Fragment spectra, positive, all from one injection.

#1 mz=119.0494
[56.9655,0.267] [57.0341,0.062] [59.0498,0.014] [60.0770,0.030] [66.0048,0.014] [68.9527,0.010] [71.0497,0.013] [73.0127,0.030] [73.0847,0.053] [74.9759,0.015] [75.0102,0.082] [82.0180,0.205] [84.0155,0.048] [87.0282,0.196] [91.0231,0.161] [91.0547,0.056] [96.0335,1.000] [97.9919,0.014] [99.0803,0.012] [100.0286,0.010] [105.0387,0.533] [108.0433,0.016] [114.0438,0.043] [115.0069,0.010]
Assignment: Low-mass fragments fit 91.0547 C7H7+. Retention time: 36 s.

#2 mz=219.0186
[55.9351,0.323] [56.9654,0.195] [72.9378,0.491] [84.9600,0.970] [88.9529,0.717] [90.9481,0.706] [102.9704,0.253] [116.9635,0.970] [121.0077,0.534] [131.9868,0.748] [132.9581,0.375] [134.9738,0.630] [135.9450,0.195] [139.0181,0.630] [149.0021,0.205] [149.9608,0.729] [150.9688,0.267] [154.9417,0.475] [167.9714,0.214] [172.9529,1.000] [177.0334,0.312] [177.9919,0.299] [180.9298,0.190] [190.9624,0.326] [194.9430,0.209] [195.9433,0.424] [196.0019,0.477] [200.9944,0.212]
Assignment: Reads as inorganic or metal-containing ion. Retention time: 55 s.

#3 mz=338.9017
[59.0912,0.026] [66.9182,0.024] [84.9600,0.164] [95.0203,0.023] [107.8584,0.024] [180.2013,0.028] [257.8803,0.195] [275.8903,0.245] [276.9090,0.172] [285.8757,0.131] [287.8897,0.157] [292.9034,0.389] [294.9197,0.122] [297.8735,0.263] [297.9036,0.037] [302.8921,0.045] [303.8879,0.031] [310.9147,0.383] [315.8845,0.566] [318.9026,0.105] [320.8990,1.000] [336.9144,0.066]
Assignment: Reads as inorganic or metal-containing ion. Retention time: 114 s.

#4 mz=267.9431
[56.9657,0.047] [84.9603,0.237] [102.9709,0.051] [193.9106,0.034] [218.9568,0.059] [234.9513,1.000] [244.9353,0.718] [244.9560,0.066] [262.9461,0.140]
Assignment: Reads as inorganic or metal-containing ion. Retention time: 170 s.

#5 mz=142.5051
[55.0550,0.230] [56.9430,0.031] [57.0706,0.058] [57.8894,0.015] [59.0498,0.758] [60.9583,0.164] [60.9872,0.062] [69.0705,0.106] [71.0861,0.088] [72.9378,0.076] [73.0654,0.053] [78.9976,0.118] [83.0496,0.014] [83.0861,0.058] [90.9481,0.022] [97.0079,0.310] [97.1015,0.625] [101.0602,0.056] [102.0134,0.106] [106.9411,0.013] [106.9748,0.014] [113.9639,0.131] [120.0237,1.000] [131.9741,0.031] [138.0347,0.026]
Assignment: Not annotated. Retention time: 210 s.

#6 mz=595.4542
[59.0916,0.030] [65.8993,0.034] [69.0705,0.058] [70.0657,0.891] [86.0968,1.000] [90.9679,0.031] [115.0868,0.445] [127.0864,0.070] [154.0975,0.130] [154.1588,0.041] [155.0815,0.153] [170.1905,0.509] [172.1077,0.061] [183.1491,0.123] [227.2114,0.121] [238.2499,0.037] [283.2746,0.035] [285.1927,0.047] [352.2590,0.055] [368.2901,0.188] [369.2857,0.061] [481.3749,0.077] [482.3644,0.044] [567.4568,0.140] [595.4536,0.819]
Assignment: Likely formula C31H58N6O5 ([M+H]+, ion C31H59N6O5+). Retention time: 345 s.

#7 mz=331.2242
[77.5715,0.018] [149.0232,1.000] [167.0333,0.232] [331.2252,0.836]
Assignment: Tentative composition C19H32NaO3+. Retention time: 456 s.

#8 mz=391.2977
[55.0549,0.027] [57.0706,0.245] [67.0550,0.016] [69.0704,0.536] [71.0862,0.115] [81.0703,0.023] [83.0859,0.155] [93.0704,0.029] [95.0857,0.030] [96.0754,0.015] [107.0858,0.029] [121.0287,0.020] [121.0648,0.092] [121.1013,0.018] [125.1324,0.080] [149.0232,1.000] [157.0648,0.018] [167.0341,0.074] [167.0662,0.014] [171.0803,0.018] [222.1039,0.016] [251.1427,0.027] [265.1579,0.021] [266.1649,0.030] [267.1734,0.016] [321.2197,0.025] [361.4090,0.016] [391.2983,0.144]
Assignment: Low-mass fragments fit 121.0648 C8H9O+, 83.0859 C6H11+, 71.0862 C5H11+, 69.0704 C5H9+, 57.0706 C4H9+. Formula candidates: C21H44O4P+, score 0.64. If right, neutral C21H43O4P, [M+H]+. Retention time: 575 s.

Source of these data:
Mass spectrometer: Q Exactive Plus
Study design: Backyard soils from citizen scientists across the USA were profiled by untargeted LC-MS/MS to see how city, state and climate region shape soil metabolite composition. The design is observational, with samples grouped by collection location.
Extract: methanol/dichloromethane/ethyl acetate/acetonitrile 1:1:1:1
State: OK
Setting: city: McLoud
Material: backyard soil
Method: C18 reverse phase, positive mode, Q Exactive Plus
Study: Universtiy of Oklahoma USA soils 2019
Keywords: soil, citizen science
